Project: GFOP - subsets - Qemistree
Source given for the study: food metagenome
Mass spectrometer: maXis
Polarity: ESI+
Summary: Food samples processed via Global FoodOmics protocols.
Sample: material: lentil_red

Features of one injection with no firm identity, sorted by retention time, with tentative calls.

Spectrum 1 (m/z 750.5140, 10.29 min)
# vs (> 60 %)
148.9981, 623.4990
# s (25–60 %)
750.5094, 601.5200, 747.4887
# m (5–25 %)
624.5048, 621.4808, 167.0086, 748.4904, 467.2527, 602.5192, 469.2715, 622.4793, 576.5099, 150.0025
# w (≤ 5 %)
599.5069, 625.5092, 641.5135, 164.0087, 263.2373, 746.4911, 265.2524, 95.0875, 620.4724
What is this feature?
Tentative composition C42H73NO8P+. A better scan would help confirm this.

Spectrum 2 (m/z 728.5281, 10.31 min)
# vs (> 60 %)
601.5189
# s (25–60 %)
585.4885 [C38H65O4+ (loss of C2H10NO4P)], 602.5211, 599.4979
# m (5–25 %)
725.5027, 586.4937, 148.9987, 603.5236, 184.0751 [C5H15NO4P+], 600.5075, 263.2364, 95.0859 [C7H11+], 337.2740 [C21H37O3+], 726.5007, 598.4890 [C38H64NO4+ (loss of C2H11O4P)], 183.0426 [C5H12O5P+], 339.2910 [C21H39O3+], 587.5013, 265.2552 [C18H33O+]
# w (≤ 5 %)
123.1168 [C9H15+], 577.5112, 137.1336 [C10H17+], 576.5095, 81.0708, 109.1008, 724.4966, 151.0030, 201.0532
Which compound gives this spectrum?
Tentative composition C40H75NO8P+. A better scan would help confirm this. (p = 0.71)

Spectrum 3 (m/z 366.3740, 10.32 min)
# vs (> 60 %)
144.1383 [C8H18NO+]
# s (25–60 %)
111.1162
# m (5–25 %)
97.1021 [C7H13+], 366.3726 [C24H48NO+ precursor], 139.1117 [C9H15O+]
Identity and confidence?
Likely formula C24H47NO ([M+H]+, ion C24H48NO+). (p = 0.70)

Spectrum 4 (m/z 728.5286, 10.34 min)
# vs (> 60 %)
601.5183
# s (25–60 %)
585.4874, 602.5212, 599.4972
# m (5–25 %)
725.5020, 184.0744 [C5H15NO4P+], 148.9985, 586.4896, 603.5245, 600.5068, 183.0429 [C5H12O5P+], 263.2377 [C18H31O+], 339.2926 [C21H39O3+], 95.0870 [C7H11+], 577.5118, 265.2533 [C18H33O+], 337.2750 [C21H37O3+], 587.4964, 109.1036, 598.4895 [C38H64NO4+ (loss of C2H11O4P)]
# w (≤ 5 %)
726.5024, 245.2282 [C18H29+], 121.1026 [C9H13+], 123.1173, 149.1329, 135.1187, 97.1031, 264.2425
What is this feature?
Tentative composition C40H75NO8P+. A better scan would help confirm this. (p = 0.71)

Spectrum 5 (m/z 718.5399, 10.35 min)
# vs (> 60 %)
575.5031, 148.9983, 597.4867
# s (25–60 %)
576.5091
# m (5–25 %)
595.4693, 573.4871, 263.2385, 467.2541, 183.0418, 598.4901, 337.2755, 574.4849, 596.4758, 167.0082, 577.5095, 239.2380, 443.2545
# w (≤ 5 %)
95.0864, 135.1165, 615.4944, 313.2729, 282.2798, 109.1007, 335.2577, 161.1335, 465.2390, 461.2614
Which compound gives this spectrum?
Ion formula C39H77NO8P+; adduct and structure open.

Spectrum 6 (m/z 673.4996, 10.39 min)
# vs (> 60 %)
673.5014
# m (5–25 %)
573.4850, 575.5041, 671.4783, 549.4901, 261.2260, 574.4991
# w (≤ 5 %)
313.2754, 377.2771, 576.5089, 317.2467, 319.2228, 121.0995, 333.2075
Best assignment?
Tentative composition C39H70NaO7+. A better scan would help confirm this.

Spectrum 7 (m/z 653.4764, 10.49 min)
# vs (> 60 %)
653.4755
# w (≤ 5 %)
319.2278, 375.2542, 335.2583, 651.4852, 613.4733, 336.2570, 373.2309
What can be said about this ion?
Tentative composition C39H66NaO6+.

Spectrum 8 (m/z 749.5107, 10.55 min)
# vs (> 60 %)
148.9982 [C2H7NaO4P+], 749.5088 [C41H75NaO8P+ precursor]
# s (25–60 %)
623.5029, 746.4771
# m (5–25 %)
624.5047, 601.5203, 747.4908, 575.5031 [C35H68NaO4+ (loss of C6H7O4P)], 620.4748, 602.5240, 467.2525, 621.4849, 167.0076, 625.5056, 576.5062
# w (≤ 5 %)
603.5277, 599.5016, 150.0029, 745.4692, 598.4928, 468.2572, 469.2687, 263.2386, 622.4833
What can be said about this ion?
[M+Na]+ of C41H75O8P; a weak lead is CCCCCC=CCC=CCCCCCCCC(=O)OC(COC(=O)CCCCCCCC=CCCCCCCCC)COP(=O)(O)OCC or something close to it. (p = 0.50).
Possible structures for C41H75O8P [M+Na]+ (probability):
  CCCCCC=CCC=CCCCCCCCC(=O)OC(COC(=O)CCCCCCCC=CCCCCCCCC)COP(=O)(O)OCC: 50%
  CCC=CCC=CCC=CCCCCCCCCCC(=O)OC(COC(=O)CCCCCCCCCCCCCCC)COP(=O)(O)OCC: 8%
  CCCC=CCC=CCCCCCCCC(=O)OC(COC(=O)CCCCCCCCCC=CCCCCCCCC)COP(=O)(O)OCC: 4%
  not listed: 38%

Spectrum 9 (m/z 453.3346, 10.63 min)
# vs (> 60 %)
187.0377 [C9H8NaO3+]
# m (5–25 %)
453.3347 [C28H46NaO3+ precursor], 188.0407
# w (≤ 5 %)
205.0474
Which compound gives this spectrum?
Tentative composition C28H46NaO3+. (p = 0.58).
Possible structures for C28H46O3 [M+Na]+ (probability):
  Cc1c(O)cc2c(c1C=O)OC(C)(CCCC(C)CCCC(C)CCCC(C)C)CC2: 11%
  Cc1cc(O)c(C=O)c2c1OC(C)(CCCC(C)CCCC(C)CCCC(C)C)CC2: 10%
  CC(=O)c1c(O)ccc2c1OC(C)(CCCC(C)CCCC(C)CCCC(C)C)CC2: 6%
  CC(=O)c1cc2c(cc1O)OC(C)(CCCC(C)CCCC(C)CCCC(C)C)CC2: 4%
  not listed: 69%

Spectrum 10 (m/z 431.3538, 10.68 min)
# vs (> 60 %)
165.0919 [C10H13O2+]
# s (25–60 %)
167.0712 [C9H11O3+], 151.0765 [C9H11O2+]
# m (5–25 %)
177.0925 [C11H13O2+], 205.1231 [C13H17O2+], 191.1073 [C12H15O2+], 163.1124 [C11H15O+], 149.0971 [C10H13O+], 165.0558 [C9H9O3+], 429.3730, 207.1025 [C12H15O3+], 431.3525 [C28H47O3+ precursor], 137.0609 [C8H9O2+], 219.1394 [C14H19O2+], 193.0865 [C11H13O3+], 166.0942, 203.1078 [C13H15O2+], 179.0709 [C10H11O3+], 175.1113, 168.0750, 137.0952, 135.0819 [C9H11O+], 179.1069 [C11H15O2+], 189.0905, 233.1541 [C15H21O2+ (loss of C13H26O)], 175.0766 [C11H11O2+], 221.1181 [C13H17O3+], 201.1284 [C14H17O+]
Best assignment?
Tentative composition C28H47O3+. A better scan would help confirm this. (p = 0.70).
Possible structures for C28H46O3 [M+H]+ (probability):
  CC1=C(C)C2=C(CCC(C)(CCCC(C)CCCC(C)CCCC(C)C)O2)C(=O)C1=O: 7%
  CC(=CCC1=C(O)C(C)=C(C)C(=O)C1=O)CCCC(C)CCCC(C)CCCC(C)C: 4%
  Cc1c(O)cc2c(c1C)OC(C)(CCCC(C)CCCC(C)CCCC(C)C)CC2=O: 3%
  not listed: 86%

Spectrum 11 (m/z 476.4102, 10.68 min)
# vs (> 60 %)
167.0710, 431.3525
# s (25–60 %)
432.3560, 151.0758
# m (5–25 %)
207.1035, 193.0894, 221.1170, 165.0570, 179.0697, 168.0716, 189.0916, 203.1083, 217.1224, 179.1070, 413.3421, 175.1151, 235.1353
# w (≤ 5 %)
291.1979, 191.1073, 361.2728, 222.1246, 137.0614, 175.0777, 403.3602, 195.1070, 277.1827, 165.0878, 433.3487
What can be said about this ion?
Tentative formulas, best first: C30H54NO3+ (69% of fragment height). If right, neutral C30H53NO3, [M+H]+. Under C30H54NO3+: peaks explained: 431.3525 C28H47O3+, 413.3421 C28H45O2+, 291.1979 C18H27O3+, 235.1353 C14H19O3+, 217.1224 C14H17O2+, 207.1035 C12H15O3+, 203.1083 C13H15O2+, 191.1073 C12H15O2+, 189.0916 C12H13O2+, 179.1070 C11H15O2+, 167.0710 C9H11O3+, 151.0758 C9H11O2+, 137.0614 C8H9O2+. Precursor loses C2H7N to 431.3525.

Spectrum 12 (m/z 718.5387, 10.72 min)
# vs (> 60 %)
575.5034 [C37H67O4+ (loss of C2H10NO4P)], 148.9982, 597.4867 [C32H70O7P+ (loss of C7H7NO)]
# s (25–60 %)
576.5075
# m (5–25 %)
595.4730 [C32H68O7P+ (loss of C7H9NO)], 573.4850, 596.4769, 467.2521, 617.4495, 574.4899 [C36H64NO4+ (loss of C3H13O4P)], 167.0085, 598.4863, 618.4551 [C33H65NO7P+ (loss of C6H12O)]
# w (≤ 5 %)
239.2366, 615.4958, 313.2758 [C19H37O3+], 95.0861 [C7H11+], 123.1181 [C9H15+], 577.5143, 263.2377, 109.1012, 120.9683, 715.4221, 465.2360
Identity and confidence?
[M+NH4]+ of C39H73O8P; a weak lead is 1-palmitoyl-2-linoleoyl-glycero-3-phosphoethanol, CCCCCC=CCC=CCCCCCCCC(=O)OC(COC(=O)CCCCCCCCCCCCCCC)COP(=O)(O)OCC or something close to it. (p = 0.69).
Possible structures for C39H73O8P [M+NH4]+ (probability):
  1-palmitoyl-2-linoleoyl-glycero-3-phosphoethanol, CCCCCC=CCC=CCCCCCCCC(=O)OC(COC(=O)CCCCCCCCCCCCCCC)COP(=O)(O)OCC: 69%
  CCCCCC=CCC=CCCCCCCCC(=O)OCC(COP(=O)(O)OCC)OC(=O)CCCCCCCCCCCCCCC: 8%
  not listed: 23%

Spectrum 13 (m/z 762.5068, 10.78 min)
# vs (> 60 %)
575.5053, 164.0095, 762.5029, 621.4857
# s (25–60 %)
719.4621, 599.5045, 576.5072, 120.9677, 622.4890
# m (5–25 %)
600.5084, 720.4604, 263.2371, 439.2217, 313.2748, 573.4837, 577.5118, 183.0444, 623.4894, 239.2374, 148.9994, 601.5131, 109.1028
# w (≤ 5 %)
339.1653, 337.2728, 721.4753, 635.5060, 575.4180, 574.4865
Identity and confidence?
Precursor loses C3H6 to 720.4604. By mass alone: 109.1028 C8H13+.

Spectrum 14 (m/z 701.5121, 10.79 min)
# vs (> 60 %)
575.5045 [C37H67O4+ (loss of C2H7O4P)]
# s (25–60 %)
576.5073
# m (5–25 %)
573.4863, 313.2746 [C19H37O3+], 183.0427 [C5H12O5P+], 577.5138, 263.2376 [C18H31O+], 239.2376 [C16H31O+], 337.2777 [C21H37O3+]
# w (≤ 5 %)
574.4900, 95.0868 [C7H11+], 109.1021 [C8H13+], 698.9922, 698.4820, 137.1346
Annotation?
[M+H]+ of C39H73O8P; a weak lead is 1-palmitoyl-2-linoleoyl-glycero-3-phosphoethanol, CCCCCC=CCC=CCCCCCCCC(=O)OC(COC(=O)CCCCCCCCCCCCCCC)COP(=O)(O)OCC or something close to it. (p = 0.56).
Possible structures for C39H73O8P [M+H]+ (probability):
  1-palmitoyl-2-linoleoyl-glycero-3-phosphoethanol, CCCCCC=CCC=CCCCCCCCC(=O)OC(COC(=O)CCCCCCCCCCCCCCC)COP(=O)(O)OCC: 56%
  CCCCCC=CCC=CCCCCCCCC(=O)OCC(COP(=O)(O)OCC)OC(=O)CCCCCCCCCCCCCCC: 13%
  CCCCCC=CCC=CCCCCCCCC(=O)OC(COC(=O)C(C)CCCCCCCCCCCCC)COP(=O)(O)OCC: 3%
  not listed: 28%

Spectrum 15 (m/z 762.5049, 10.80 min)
# vs (> 60 %)
164.0095 [C2H8NNaO4P+], 762.5042 [C41H74NNaO8P+ precursor], 621.4864 [C39H66NaO4+ (loss of C2H8NO4P)], 575.5024
# s (25–60 %)
719.4621 [C39H69NaO8P+ (loss of C2H5N)], 599.5031, 120.9665, 622.4887, 720.4666 [C38H68NNaO8P+ (loss of C3H6)]
# m (5–25 %)
600.5099, 576.5091, 439.2249, 263.2395 [C18H31O+], 577.5134, 623.4920, 145.9994 [C2H6NNaO3P+]
# w (≤ 5 %)
183.0407, 573.4866, 457.2286, 601.5098, 313.2763 [C19H37O3+], 639.4935 [C39H69NaO3P+ (loss of C2H5NO5)], 337.2756, 721.4687, 264.2400, 182.0183, 109.1004, 123.1178
Which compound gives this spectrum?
Tentative composition C41H74NNaO8P+. (p = 0.59)

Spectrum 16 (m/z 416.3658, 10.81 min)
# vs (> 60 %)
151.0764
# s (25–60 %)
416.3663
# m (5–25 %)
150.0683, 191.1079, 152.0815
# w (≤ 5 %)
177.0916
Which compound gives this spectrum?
Tentative formulas, best first: C24H51NO2P+ (81% of fragment height).

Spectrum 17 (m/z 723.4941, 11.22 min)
# vs (> 60 %)
148.9986 [C2H7NaO4P+], 723.4939 [C39H73NaO8P+ precursor]
# s (25–60 %)
597.4848, 575.5045, 598.4875
# m (5–25 %)
576.5079, 595.4704, 721.4789, 467.2534 [C23H41NaO6P+], 167.0090 [C2H9NaO5P+], 601.5226 [C37H70NaO4+ (loss of C2H3O4P)], 599.4935
# w (≤ 5 %)
596.4736, 573.4899, 615.4948, 263.2375, 443.2467, 577.5059
Identity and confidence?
[M+Na]+ of C39H73O8P; a weak lead is CCCCCC=CCC=CCCCCCCCC(=O)OCC(COP(=O)(O)OCC)OC(=O)CCCCCCCCCCCCCCC or something close to it. Likely class: Glycerophospholipids. (p = 0.53).
Possible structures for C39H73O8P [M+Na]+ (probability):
  1-palmitoyl-2-linoleoyl-glycero-3-phosphoethanol, CCCCCC=CCC=CCCCCCCCC(=O)OC(COC(=O)CCCCCCCCCCCCCCC)COP(=O)(O)OCC: 30%
  CCCCCC=CCC=CCCCCCCCC(=O)OCC(COP(=O)(O)OCC)OC(=O)CCCCCCCCCCCCCCC: 20%
  CCCCCC=CCC=CCCCCCCCC(=O)OC(COC(=O)C(C)CCCCCCCCCCCCC)COP(=O)(O)OCC: 4%
  not listed: 46%

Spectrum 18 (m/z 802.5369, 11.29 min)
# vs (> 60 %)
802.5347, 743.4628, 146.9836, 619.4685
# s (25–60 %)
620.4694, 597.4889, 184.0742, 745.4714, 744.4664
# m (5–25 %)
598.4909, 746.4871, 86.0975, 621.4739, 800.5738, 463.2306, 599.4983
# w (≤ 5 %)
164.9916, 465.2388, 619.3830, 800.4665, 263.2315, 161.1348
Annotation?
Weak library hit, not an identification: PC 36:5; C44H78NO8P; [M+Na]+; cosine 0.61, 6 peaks. By mass alone: 86.0975 C5H12N+.

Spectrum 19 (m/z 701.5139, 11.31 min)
# vs (> 60 %)
575.5048 [C37H67O4+ (loss of C2H7O4P)]
# s (25–60 %)
576.5053
# m (5–25 %)
183.0435 [C5H12O5P+], 573.4911 [C37H65O4+ (loss of C2H9O4P)], 263.2370 [C18H31O+], 577.5060, 313.2789, 239.2383 [C16H31O+], 337.2820
# w (≤ 5 %)
574.4873, 314.2719, 148.9997, 559.4725, 81.0710, 240.2383
Identity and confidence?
[M+H]+ of C39H73O8P; a weak lead is 1-palmitoyl-2-linoleoyl-glycero-3-phosphoethanol, CCCCCC=CCC=CCCCCCCCC(=O)OC(COC(=O)CCCCCCCCCCCCCCC)COP(=O)(O)OCC or something close to it. (p = 0.54).
Possible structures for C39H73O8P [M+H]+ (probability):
  1-palmitoyl-2-linoleoyl-glycero-3-phosphoethanol, CCCCCC=CCC=CCCCCCCCC(=O)OC(COC(=O)CCCCCCCCCCCCCCC)COP(=O)(O)OCC: 54%
  CCCCCC=CCC=CCCCCCCCC(=O)OCC(COP(=O)(O)OCC)OC(=O)CCCCCCCCCCCCCCC: 13%
  CCCCCC=CCC=CCCCCCCCC(=O)OC(COC(=O)C(C)CCCCCCCCCCCCC)COP(=O)(O)OCC: 3%
  not listed: 30%
